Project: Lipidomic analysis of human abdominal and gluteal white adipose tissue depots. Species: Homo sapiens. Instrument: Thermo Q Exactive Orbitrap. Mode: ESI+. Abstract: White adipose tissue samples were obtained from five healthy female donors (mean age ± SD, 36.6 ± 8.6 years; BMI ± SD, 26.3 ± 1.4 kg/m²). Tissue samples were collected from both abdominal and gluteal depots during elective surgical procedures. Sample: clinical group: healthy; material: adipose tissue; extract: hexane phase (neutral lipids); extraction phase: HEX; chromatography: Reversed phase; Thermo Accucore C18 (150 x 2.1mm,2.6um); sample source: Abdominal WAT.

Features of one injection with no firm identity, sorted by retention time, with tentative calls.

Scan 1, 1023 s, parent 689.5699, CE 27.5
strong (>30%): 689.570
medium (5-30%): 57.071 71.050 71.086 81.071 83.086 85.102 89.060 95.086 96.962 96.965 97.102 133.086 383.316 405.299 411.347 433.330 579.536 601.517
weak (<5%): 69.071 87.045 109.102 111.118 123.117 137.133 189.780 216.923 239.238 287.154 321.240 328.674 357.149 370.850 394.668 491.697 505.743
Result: Ion C41H78NaO6+, likely [M+Na]+ of C41H78O6; structure open. (p = 0.91).
Annotated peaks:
- 57.071 C4H9+
- 69.071 C5H9+
- 71.050 C4H7O+
- 71.086 C5H11+
- 81.071 C6H9+
- 83.086 C6H11+
- 85.102 C6H13+
- 87.045 C4H7O2+
- 95.086 C7H11+
- 97.102 C7H13+
- 109.102 C8H13+
- 111.118 C8H15+
- 239.238 C16H31O+
- 321.240 C18H34NaO3+
- 405.299 C23H42NaO4+
- 411.347 C23H48NaO4+
- 433.330 C25H46NaO4+
- 689.570 C41H78NaO6+ (precursor)

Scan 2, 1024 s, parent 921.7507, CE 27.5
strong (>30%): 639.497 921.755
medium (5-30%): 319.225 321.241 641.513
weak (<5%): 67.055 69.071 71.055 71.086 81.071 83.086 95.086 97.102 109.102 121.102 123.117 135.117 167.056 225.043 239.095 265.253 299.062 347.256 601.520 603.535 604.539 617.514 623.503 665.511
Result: Ion formula probably C57H102NaO7+.
Annotated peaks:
- 67.055 C5H7+
- 69.071 C5H9+
- 81.071 C6H9+
- 83.086 C6H11+
- 95.086 C7H11+
- 97.102 C7H13+
- 109.102 C8H13+
- 319.225 C18H32NaO3+
- 321.241 C18H34NaO3+
- 347.256 C20H36NaO3+
- 601.520 C37H70NaO4+
- 603.535 C37H72NaO4+
- 617.514 C37H70NaO5+
- 623.503 C39H68NaO4+
- 639.497 C39H68NaO5+
- 641.513 C39H70NaO5+
- 921.755 C57H102NaO7+ (precursor)

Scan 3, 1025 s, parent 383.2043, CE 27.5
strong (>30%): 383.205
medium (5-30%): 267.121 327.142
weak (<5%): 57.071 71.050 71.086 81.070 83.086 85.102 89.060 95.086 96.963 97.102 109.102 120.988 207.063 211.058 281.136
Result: Likely Tributyl citrate, CCCCOC(=O)CC(O)(CC(=O)OCCCC)C(=O)OCCCC (C18H32O7, [M+Na]+). (p = 0.87).
Annotated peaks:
- 57.071 C4H9+ (*CCCC)
- 71.086 C5H11+
- 81.070 C6H9+
- 83.086 C6H11+
- 85.102 C6H13+
- 95.086 C7H11+
- 97.102 C7H13+
- 207.063 C9H12NaO4+ (C9H20O3 lost)
- 267.121 C12H20NaO5+ (C6H12O2 lost)
- 281.136 C13H22NaO5+ (C5H10O2 lost)
- 327.142 C14H24NaO7+ (C4H8 lost)
- 383.205 C18H32NaO7+ (precursor)
Structure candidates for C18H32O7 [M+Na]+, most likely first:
- Tributyl citrate, CCCCOC(=O)CC(O)(CC(=O)OCCCC)C(=O)OCCCC, p=87%
- tris(2-methylpropyl) 2-hydroxypropane-1,2,3-tricarboxylate, CC(C)COC(=O)CC(O)(CC(=O)OCC(C)C)C(=O)OCC(C)C, p=6%
- none of these, p=7%

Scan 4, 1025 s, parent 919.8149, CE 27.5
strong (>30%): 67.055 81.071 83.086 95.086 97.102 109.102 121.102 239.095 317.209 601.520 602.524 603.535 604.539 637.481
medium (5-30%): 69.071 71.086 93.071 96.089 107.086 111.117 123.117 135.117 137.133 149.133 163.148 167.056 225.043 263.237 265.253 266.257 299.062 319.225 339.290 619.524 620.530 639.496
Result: Ion formula probably C57H108NO7+. What was isolated is the M+1 isotope of that ion. (p = 0.79)

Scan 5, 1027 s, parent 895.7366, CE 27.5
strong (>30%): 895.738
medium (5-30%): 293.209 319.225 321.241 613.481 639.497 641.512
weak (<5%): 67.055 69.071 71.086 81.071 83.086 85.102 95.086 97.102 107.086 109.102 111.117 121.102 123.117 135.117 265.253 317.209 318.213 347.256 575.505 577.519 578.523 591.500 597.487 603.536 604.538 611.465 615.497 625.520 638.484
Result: Ion formula probably C55H100NaO7+.
Annotated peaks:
- 67.055 C5H7+
- 69.071 C5H9+
- 71.086 C5H11+
- 81.071 C6H9+
- 83.086 C6H11+
- 85.102 C6H13+
- 95.086 C7H11+
- 97.102 C7H13+
- 107.086 C8H11+
- 109.102 C8H13+
- 111.117 C8H15+
- 265.253 C18H33O+
- 319.225 C18H32NaO3+
- 321.241 C18H34NaO3+
- 577.519 C35H70NaO4+
- 597.487 C37H66NaO4+
- 613.481 C37H66NaO5+
- 625.520 C39H70NaO4+
- 641.512 C39H70NaO5+
- 895.738 C55H100NaO7+ (precursor)

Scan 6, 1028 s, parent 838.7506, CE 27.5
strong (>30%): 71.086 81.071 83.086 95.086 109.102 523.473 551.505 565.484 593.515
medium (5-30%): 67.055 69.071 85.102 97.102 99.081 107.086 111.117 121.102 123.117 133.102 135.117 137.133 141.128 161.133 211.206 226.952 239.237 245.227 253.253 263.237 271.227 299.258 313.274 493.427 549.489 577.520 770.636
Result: Ion formula probably C51H100NO7+. (p = 0.80).
Annotated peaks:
- 67.055 C5H7+
- 69.071 C5H9+
- 71.086 C5H11+
- 81.071 C6H9+
- 83.086 C6H11+
- 85.102 C6H13+
- 95.086 C7H11+
- 97.102 C7H13+
- 99.081 C6H11O+
- 107.086 C8H11+
- 109.102 C8H13+
- 111.117 C8H15+
- 133.102 C10H13+
- 141.128 C9H17O+
- 161.133 C12H17+
- 211.206 C14H27O+
- 239.237 C16H31O+
- 245.227 C18H29+
- 253.253 C17H33O+
- 263.237 C18H31O+
- 271.227 C16H31O3+
- 493.427 C31H57O4+
- 523.473 C33H63O4+
- 549.489 C35H65O4+
- 551.505 C35H67O4+
- 565.484 C35H65O5+
- 577.520 C37H69O4+
- 593.515 C37H69O5+

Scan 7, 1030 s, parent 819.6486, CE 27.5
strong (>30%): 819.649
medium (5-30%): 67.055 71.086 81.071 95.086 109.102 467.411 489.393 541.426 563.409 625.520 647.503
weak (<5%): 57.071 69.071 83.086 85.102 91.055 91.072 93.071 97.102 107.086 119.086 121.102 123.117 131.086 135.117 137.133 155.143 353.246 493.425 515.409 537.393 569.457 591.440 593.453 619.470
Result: Ion formula probably C51H88NaO6+.
Annotated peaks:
- 57.071 C4H9+
- 67.055 C5H7+
- 69.071 C5H9+
- 71.086 C5H11+
- 81.071 C6H9+
- 83.086 C6H11+
- 85.102 C6H13+
- 91.055 C7H7+
- 93.071 C7H9+
- 95.086 C7H11+
- 97.102 C7H13+
- 107.086 C8H11+
- 109.102 C8H13+
- 119.086 C9H11+
- 131.086 C10H11+
- 155.143 C10H19O+
- 353.246 C22H34NaO2+
- 489.393 C29H54NaO4+
- 493.425 C29H58NaO4+
- 515.409 C31H56NaO4+
- 537.393 C33H54NaO4+
- 563.409 C35H56NaO4+
- 569.457 C35H62NaO4+
- 591.440 C37H60NaO4+
- 647.503 C41H68NaO4+ (C10H20O2 lost)
- 819.649 C51H88NaO6+ (precursor)

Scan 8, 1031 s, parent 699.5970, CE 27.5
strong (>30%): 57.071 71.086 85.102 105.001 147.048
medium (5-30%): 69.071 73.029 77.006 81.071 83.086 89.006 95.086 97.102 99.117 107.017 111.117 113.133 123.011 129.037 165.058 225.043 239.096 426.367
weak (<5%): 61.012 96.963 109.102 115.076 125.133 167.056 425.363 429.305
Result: Ion C42H83O5S+, likely [M+H]+ of C42H82O5S; structure open. (p = 0.71).
Annotated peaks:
- 57.071 C4H9+
- 69.071 C5H9+
- 71.086 C5H11+
- 73.029 C3H5O2+
- 77.006 C2H5OS+
- 81.071 C6H9+
- 83.086 C6H11+
- 85.102 C6H13+
- 89.006 C3H5OS+
- 95.086 C7H11+
- 97.102 C7H13+
- 99.117 C7H15+
- 105.001 C3H5O2S+
- 107.017 C3H7O2S+
- 111.117 C8H15+
- 113.133 C8H17+
- 123.011 C3H7O3S+
- 125.133 C9H17+
- 129.037 C6H9OS+
- 147.048 C6H11O2S+
- 165.058 C6H13O3S+
- 239.096 C9H19O5S+
Structure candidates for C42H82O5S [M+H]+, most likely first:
- octadecyl 3-(3-octadecoxy-3-oxopropyl)sulfinylpropanoate, CCCCCCCCCCCCCCCCCCOC(=O)CCS(=O)CCC(=O)OCCCCCCCCCCCCCCCCCC, p=26%
- none of these, p=74%

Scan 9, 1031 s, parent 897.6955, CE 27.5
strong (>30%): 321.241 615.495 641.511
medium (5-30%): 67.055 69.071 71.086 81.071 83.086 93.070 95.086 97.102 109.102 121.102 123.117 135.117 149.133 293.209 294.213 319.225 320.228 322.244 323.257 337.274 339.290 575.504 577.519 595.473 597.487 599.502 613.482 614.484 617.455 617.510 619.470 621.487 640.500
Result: Composition C57H94NaO6+; not identified further. Likely class: Glycerolipids. (p = 0.92) The spectrum may be mixed.
Annotated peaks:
- 67.055 C5H7+
- 69.071 C5H9+
- 71.086 C5H11+
- 81.071 C6H9+
- 83.086 C6H11+
- 93.070 C7H9+
- 95.086 C7H11+
- 97.102 C7H13+
- 109.102 C8H13+
- 321.241 C18H34NaO3+
- 323.257 C18H36NaO3+
- 337.274 C19H38NaO3+
- 339.290 C19H40NaO3+
- 577.519 C35H70NaO4+
- 595.473 C37H64NaO4+
- 597.487 C37H66NaO4+
- 599.502 C37H68NaO4+
- 613.482 C37H66NaO5+
- 621.487 C39H66NaO4+

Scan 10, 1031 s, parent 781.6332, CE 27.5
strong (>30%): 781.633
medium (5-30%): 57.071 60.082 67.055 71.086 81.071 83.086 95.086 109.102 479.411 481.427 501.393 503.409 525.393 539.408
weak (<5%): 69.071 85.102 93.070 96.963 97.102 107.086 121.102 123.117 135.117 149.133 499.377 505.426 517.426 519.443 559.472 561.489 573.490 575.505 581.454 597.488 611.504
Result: Ion formula probably C48H86NaO6+.
Annotated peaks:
- 57.071 C4H9+
- 67.055 C5H7+
- 69.071 C5H9+
- 71.086 C5H11+
- 81.071 C6H9+
- 83.086 C6H11+
- 85.102 C6H13+
- 93.070 C7H9+
- 95.086 C7H11+
- 97.102 C7H13+
- 107.086 C8H11+
- 109.102 C8H13+
- 499.377 C30H52NaO4+
- 501.393 C30H54NaO4+
- 503.409 C30H56NaO4+
- 525.393 C32H54NaO4+
- 539.408 C33H56NaO4+
- 559.472 C34H64NaO4+
- 597.488 C37H66NaO4+ (C11H20O2 lost)
- 611.504 C38H68NaO4+ (C10H18O2 lost)
- 781.633 C48H86NaO6+ (precursor)

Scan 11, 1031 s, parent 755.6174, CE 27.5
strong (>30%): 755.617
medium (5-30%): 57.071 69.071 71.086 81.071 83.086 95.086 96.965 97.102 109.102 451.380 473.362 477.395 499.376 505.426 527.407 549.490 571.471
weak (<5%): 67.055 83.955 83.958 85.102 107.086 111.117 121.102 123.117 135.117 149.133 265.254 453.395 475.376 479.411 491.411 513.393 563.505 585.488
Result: Ion formula probably C46H84NaO6+.
Annotated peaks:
- 57.071 C4H9+
- 67.055 C5H7+
- 69.071 C5H9+
- 71.086 C5H11+
- 81.071 C6H9+
- 83.086 C6H11+
- 85.102 C6H13+
- 95.086 C7H11+
- 97.102 C7H13+
- 107.086 C8H11+
- 109.102 C8H13+
- 111.117 C8H15+
- 265.254 C18H33O+
- 473.362 C28H50NaO4+
- 513.393 C31H54NaO4+
- 571.471 C35H64NaO4+ (C11H20O2 lost)
- 585.488 C36H66NaO4+ (C10H18O2 lost)
- 755.617 C46H84NaO6+ (precursor)

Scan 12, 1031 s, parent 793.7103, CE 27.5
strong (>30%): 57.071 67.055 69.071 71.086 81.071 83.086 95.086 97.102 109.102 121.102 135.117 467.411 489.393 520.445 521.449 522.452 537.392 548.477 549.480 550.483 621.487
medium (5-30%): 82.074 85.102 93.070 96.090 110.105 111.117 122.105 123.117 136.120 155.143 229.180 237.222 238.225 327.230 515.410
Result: Small ions: 111.117 C8H15+, 109.102 C8H13+, 97.102 C7H13+, 95.086 C7H11+, 93.070 C7H9+, 85.102 C6H13+, 83.086 C6H11+, 81.071 C6H9+, 71.086 C5H11+, 69.071 C5H9+, 67.055 C5H7+, 57.071 C4H9+. No confident formula. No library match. The spectrum may be mixed.

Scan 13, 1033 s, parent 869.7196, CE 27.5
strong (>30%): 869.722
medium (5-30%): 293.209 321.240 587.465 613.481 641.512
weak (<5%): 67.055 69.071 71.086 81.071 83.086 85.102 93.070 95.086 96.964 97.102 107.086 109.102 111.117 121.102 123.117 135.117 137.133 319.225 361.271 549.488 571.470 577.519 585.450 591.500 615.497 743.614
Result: Composition C53H98NaO7+; not identified further.

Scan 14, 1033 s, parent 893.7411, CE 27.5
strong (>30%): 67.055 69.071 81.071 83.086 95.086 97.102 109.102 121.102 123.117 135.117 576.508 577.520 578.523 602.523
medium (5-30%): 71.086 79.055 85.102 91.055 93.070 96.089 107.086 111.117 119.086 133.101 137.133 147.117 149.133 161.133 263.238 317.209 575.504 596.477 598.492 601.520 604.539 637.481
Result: Ion formula probably C57H98NO6+. The spectrum may be mixed.

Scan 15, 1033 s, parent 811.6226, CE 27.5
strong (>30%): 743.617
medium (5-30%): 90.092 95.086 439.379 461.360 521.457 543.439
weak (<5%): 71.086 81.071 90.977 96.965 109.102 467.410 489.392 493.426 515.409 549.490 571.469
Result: Composition C49H88KO6+; not identified further. This ion alone may not settle the call.

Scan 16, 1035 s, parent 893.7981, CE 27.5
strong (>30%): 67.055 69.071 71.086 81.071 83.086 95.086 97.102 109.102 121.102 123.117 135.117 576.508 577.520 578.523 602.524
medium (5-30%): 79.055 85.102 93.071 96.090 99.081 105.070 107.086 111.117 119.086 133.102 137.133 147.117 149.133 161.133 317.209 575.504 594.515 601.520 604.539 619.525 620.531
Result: Small ions: 161.133 C12H17+, 147.117 C11H15+, 133.102 C10H13+, 119.086 C9H11+, 111.117 C8H15+, 109.102 C8H13+, 107.086 C8H11+, 105.070 C8H9+, 99.081 C6H11O+, 97.102 C7H13+, 95.086 C7H11+, 93.071 C7H9+, 85.102 C6H13+, 83.086 C6H11+, 81.071 C6H9+, 79.055 C6H7+, 71.086 C5H11+, 69.071 C5H9+, 67.055 C5H7+. No confident formula. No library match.
